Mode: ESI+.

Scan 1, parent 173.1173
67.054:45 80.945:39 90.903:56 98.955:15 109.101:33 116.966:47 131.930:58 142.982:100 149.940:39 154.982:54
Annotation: Losses from the precursor: CH2O2 + H2O to 109.101. Fragments with one fitting formula: 109.101 C8H13+, 67.054 C5H7+. No confident formula. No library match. RT = 49 s

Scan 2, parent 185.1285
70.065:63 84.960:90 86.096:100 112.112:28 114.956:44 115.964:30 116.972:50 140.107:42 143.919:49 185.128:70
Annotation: Ion formula probably C9H17N2O2+. Class: Carboxylic acids and derivatives. Confidence 0.85. RT = 135 s.
Chance of each structure for C9H16N2O2 [M+H]+: 3-methyl-6-(2-methylpropyl)piperazine-2,5-dione, CC(C)CC1NC(=O)C(C)NC1=O 0.11 | 3-[(2S)-Butan-2-yl]-6-methylpiperazine-2,5-dione, CCC(C)C1NC(=O)C(C)NC1=O 0.08 | none of these 0.81
Peaks: 70.065 = C4H8N+ | 86.096 = C5H12N+ | 112.112 = C7H14N+ | 140.107 = C8H14NO+ | 185.128 = precursor

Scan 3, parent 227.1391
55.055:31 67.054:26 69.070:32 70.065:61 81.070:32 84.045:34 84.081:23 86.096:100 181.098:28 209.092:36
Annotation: Ion C11H19N2O3+, likely [M+H]+ of C11H18N2O3; structure open. Confidence 0.86. RT = 143 s.
Chance of each structure for C11H18N2O3 [M+H]+: Amobarbital, CCC1(CCC(C)C)C(=O)N=C(O)NC1=O 0.15 | none of these 0.85
Peaks: 55.055 = C4H7+ | 67.054 = C5H7+ | 69.070 = C5H9+ | 70.065 = C4H8N+ | 81.070 = C6H9+ | 84.045 = C4H6NO+ | 84.081 = C5H10N+ | 86.096 = C5H12N+ | 181.098 = C9H13N2O2+

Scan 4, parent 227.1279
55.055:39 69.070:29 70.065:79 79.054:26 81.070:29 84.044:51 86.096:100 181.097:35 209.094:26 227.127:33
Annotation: Losses from the precursor: C6H10O4 to 81.070. Fragments with one fitting formula: 86.096 C5H12N+, 81.070 C6H9+, 79.054 C6H7+, 70.065 C4H8N+, 69.070 C5H9+, 55.055 C4H7+. No confident formula. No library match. RT = 143 s

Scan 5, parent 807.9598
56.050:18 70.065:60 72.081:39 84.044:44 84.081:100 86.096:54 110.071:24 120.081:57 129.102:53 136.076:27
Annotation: Fragments with one fitting formula: 136.076 C8H10NO+, 129.102 C6H13N2O+, 120.081 C8H10N+, 110.071 C5H8N3+, 86.096 C5H12N+, 84.081 C5H10N+, 84.044 C4H6NO+, 72.081 C4H10N+, 70.065 C4H8N+, 56.050 C3H6N+. No confident formula. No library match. RT = 144 s

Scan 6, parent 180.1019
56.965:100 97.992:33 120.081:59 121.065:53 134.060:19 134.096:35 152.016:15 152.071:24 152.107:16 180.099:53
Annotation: Losses from the precursor: C2H4 to 152.071, CH2O2 to 134.096, C2H6O to 134.060, C2H4O2 to 120.081. Fragments with one fitting formula: 152.107 C9H14NO+, 152.071 C8H10NO2+, 134.096 C9H12N+, 121.065 C8H9O+, 120.081 C8H10N+. No confident formula. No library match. RT = 146 s

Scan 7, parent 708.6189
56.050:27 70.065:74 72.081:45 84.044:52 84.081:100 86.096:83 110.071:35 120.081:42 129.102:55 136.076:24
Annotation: Fragments with one fitting formula: 136.076 C8H10NO+, 129.102 C6H13N2O+, 120.081 C8H10N+, 110.071 C5H8N3+, 86.096 C5H12N+, 84.081 C5H10N+, 84.044 C4H6NO+, 72.081 C4H10N+, 70.065 C4H8N+, 56.050 C3H6N+. No confident formula. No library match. RT = 154 s

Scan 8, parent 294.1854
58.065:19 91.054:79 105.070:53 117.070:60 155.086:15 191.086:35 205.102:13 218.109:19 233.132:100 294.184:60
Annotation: [M+H]+ of C20H23NO, probably Amitriptylinoxide, C[N+](C)([O-])CCC=C1c2ccccc2CCc2ccccc21. Class: Dibenzocycloheptenes. Confidence 0.81. RT = 155 s.
Chance of each structure for C20H23NO [M+H]+: Amitriptylinoxide, C[N+](C)([O-])CCC=C1c2ccccc2CCc2ccccc21 0.81 | none of these 0.19
Peaks: 58.065 = C3H8N+ dimethyliminium | 91.054 = C7H7+ benzyl/tropylium | 105.070 = C8H9+ | 117.070 = C9H9+ | 155.086 = C12H11+ | 191.086 = C15H11+ | 205.102 = C16H13+ (*C=C1c2ccccc2CCc2ccccc21) | 218.109 = C17H14+• | 233.132 = C18H17+ (*CCC=C1c2ccccc2CCc2ccccc21) | 294.184 = precursor

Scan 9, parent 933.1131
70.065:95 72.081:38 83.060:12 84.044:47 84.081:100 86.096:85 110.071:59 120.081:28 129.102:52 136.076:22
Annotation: Fragments with one fitting formula: 136.076 C8H10NO+, 129.102 C6H13N2O+, 120.081 C8H10N+, 110.071 C5H8N3+, 86.096 C5H12N+, 84.081 C5H10N+, 84.044 C4H6NO+, 83.060 C4H7N2+, 72.081 C4H10N+, 70.065 C4H8N+. No confident formula. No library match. RT = 157 s

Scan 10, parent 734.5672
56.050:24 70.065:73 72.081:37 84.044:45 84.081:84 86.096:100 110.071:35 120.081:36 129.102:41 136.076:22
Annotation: Fragments with one fitting formula: 136.076 C8H10NO+, 129.102 C6H13N2O+, 120.081 C8H10N+, 110.071 C5H8N3+, 86.096 C5H12N+, 84.081 C5H10N+, 84.044 C4H6NO+, 72.081 C4H10N+, 70.065 C4H8N+, 56.050 C3H6N+. Candidate ion formulas, none certain: C42H76N3O7+ 0.17. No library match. RT = 160 s

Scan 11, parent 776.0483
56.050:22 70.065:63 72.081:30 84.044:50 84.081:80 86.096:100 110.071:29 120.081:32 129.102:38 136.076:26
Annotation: Fragments with one fitting formula: 136.076 C8H10NO+, 129.102 C6H13N2O+, 120.081 C8H10N+, 110.071 C5H8N3+, 86.096 C5H12N+, 84.081 C5H10N+, 84.044 C4H6NO+, 72.081 C4H10N+, 70.065 C4H8N+, 56.050 C3H6N+. No confident formula. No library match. RT = 161 s

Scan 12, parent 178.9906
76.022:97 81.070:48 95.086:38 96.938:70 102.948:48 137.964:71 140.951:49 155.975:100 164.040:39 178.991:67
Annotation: No confident formula. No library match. RT = 182 s

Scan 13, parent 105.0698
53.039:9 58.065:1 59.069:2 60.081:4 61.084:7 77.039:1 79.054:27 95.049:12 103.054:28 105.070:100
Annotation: Composition C8H9+; not identified further. RT = 207 s

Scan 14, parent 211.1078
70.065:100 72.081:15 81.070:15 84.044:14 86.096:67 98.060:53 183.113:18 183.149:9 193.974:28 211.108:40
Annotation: Ion formula probably C10H15N2O3+. Confidence 0.69. RT = 216 s.
Peaks: 70.065 = C4H8N+ | 72.081 = C4H10N+ | 81.070 = C6H9+ | 84.044 = C4H6NO+ | 86.096 = C5H12N+ | 98.060 = C5H8NO+ | 183.113 = C9H15N2O2+ | 211.108 = precursor

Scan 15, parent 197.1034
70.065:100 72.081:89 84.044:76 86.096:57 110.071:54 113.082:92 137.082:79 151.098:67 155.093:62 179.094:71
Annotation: Ion formula probably C8H13N4O2+. This scan alone may not settle the call. Confidence 0.72. RT = 222 s.
Peaks: 70.065 = C4H8N+ | 72.081 = C4H10N+ | 84.044 = C4H6NO+ | 86.096 = C5H12N+ | 110.071 = C5H8N3+ | 113.082 = C4H9N4+ | 137.082 = C6H9N4+ | 151.098 = C7H11N4+ | 155.093 = C6H11N4O+

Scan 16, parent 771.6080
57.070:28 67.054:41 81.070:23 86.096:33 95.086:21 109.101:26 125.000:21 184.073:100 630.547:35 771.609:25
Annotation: Fragments with one fitting formula: 109.101 C8H13+, 95.086 C7H11+, 86.096 C5H12N+, 81.070 C6H9+, 67.054 C5H7+, 57.070 C4H9+. No confident formula. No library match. RT = 237 s

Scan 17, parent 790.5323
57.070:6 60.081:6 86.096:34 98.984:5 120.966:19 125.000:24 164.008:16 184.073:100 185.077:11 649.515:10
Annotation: Ion formula probably C43H78NNaO8P+. Confidence 0.58. RT = 242 s.
Peaks: 57.070 = C4H9+ | 60.081 = C3H10N+ | 86.096 = C5H12N+ | 164.008 = C2H8NNaO4P+ | 649.515 = C41H70NaO4+

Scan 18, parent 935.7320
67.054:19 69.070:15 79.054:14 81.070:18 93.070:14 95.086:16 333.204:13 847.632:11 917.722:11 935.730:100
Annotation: Losses from the precursor: H2O to 917.722. Fragments with one fitting formula: 95.086 C7H11+, 93.070 C7H9+, 81.070 C6H9+, 79.054 C6H7+, 69.070 C5H9+, 67.054 C5H7+. No confident formula. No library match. RT = 254 s

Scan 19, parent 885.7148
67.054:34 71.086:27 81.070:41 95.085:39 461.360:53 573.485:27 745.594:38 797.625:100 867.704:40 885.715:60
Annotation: Losses from the precursor: H2O to 867.704. Fragments with one fitting formula: 95.085 C7H11+, 81.070 C6H9+, 71.086 C5H11+, 67.054 C5H7+. No confident formula. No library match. RT = 272 s

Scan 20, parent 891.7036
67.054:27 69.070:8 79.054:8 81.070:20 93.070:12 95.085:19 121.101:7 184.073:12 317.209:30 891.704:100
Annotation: Fragments with one fitting formula: 121.101 C9H13+, 95.085 C7H11+, 93.070 C7H9+, 81.070 C6H9+, 79.054 C6H7+, 69.070 C5H9+, 67.054 C5H7+. No confident formula. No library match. RT = 273 s

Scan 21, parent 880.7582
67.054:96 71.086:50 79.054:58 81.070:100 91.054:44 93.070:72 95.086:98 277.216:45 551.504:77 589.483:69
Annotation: Ion formula probably C53H102NO8+. The call may need more than this one scan. Confidence 0.53. RT = 283 s.
Peaks: 67.054 = C5H7+ | 71.086 = C5H11+ | 79.054 = C6H7+ | 81.070 = C6H9+ | 91.054 = C7H7+ | 93.070 = C7H9+ | 95.086 = C7H11+ | 277.216 = C18H29O2+ | 551.504 = C35H67O4+

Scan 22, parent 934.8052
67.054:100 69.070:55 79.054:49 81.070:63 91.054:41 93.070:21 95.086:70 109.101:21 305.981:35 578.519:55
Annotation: Fragments with one fitting formula: 109.101 C8H13+, 95.086 C7H11+, 93.070 C7H9+, 91.054 C7H7+, 81.070 C6H9+, 79.054 C6H7+, 69.070 C5H9+, 67.054 C5H7+. No confident formula. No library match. RT = 285 s

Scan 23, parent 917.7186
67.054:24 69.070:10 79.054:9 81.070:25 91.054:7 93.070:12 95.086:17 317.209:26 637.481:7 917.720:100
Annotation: Ion formula probably C57H98NaO7+. RT = 294 s.
Peaks: 67.054 = C5H7+ | 69.070 = C5H9+ | 79.054 = C6H7+ | 81.070 = C6H9+ | 91.054 = C7H7+ | 93.070 = C7H9+ | 95.086 = C7H11+ | 317.209 = C18H30NaO3+ | 917.720 = precursor

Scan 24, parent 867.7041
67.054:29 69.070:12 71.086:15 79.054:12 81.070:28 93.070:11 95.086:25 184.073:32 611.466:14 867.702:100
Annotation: Fragments with one fitting formula: 95.086 C7H11+, 93.070 C7H9+, 81.070 C6H9+, 79.054 C6H7+, 71.086 C5H11+, 69.070 C5H9+, 67.054 C5H7+. No confident formula. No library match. RT = 328 s

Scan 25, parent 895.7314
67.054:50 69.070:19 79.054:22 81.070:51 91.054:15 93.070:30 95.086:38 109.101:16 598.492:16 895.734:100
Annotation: Ion formula probably C55H100NaO7+. RT = 330 s.
Peaks: 67.054 = C5H7+ | 69.070 = C5H9+ | 79.054 = C6H7+ | 81.070 = C6H9+ | 91.054 = C7H7+ | 93.070 = C7H9+ | 95.086 = C7H11+ | 109.101 = C8H13+ | 598.492 = C37H67NaO4+• | 895.734 = precursor

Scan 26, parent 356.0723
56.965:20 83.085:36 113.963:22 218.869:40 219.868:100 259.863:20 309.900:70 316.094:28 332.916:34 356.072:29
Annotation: Fragments with one fitting formula: 83.085 C6H11+. No confident formula. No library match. RT = 354 s

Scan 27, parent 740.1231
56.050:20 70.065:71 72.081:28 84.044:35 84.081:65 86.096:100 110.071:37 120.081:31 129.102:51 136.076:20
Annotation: Fragments with one fitting formula: 136.076 C8H10NO+, 129.102 C6H13N2O+, 120.081 C8H10N+, 110.071 C5H8N3+, 86.096 C5H12N+, 84.081 C5H10N+, 84.044 C4H6NO+, 72.081 C4H10N+, 70.065 C4H8N+, 56.050 C3H6N+. No confident formula. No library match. RT = 358 s

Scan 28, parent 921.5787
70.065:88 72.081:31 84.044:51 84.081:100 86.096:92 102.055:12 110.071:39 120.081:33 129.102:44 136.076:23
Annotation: Fragments with one fitting formula: 136.076 C8H10NO+, 129.102 C6H13N2O+, 120.081 C8H10N+, 110.071 C5H8N3+, 102.055 C4H8NO2+, 86.096 C5H12N+, 84.081 C5H10N+, 84.044 C4H6NO+, 72.081 C4H10N+, 70.065 C4H8N+. No confident formula. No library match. RT = 359 s

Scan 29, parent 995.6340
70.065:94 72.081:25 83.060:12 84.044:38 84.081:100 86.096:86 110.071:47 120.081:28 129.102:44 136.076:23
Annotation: Fragments with one fitting formula: 136.076 C8H10NO+, 129.102 C6H13N2O+, 120.081 C8H10N+, 110.071 C5H8N3+, 86.096 C5H12N+, 84.081 C5H10N+, 84.044 C4H6NO+, 83.060 C4H7N2+, 72.081 C4H10N+, 70.065 C4H8N+. No confident formula. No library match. RT = 361 s

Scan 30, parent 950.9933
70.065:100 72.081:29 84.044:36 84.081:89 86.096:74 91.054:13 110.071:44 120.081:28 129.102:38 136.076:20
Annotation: Fragments with one fitting formula: 136.076 C8H10NO+, 129.102 C6H13N2O+, 120.081 C8H10N+, 110.071 C5H8N3+, 91.054 C7H7+, 86.096 C5H12N+, 84.081 C5H10N+, 84.044 C4H6NO+, 72.081 C4H10N+, 70.065 C4H8N+. No confident formula. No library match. RT = 362 s

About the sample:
Mass spectrometer: Q Exactive
Study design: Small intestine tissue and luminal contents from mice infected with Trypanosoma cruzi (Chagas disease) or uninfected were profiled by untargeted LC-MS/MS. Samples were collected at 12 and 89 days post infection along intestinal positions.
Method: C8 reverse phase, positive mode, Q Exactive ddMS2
Run type: blank
Project: Mice GIMap Small-Intestine Positive
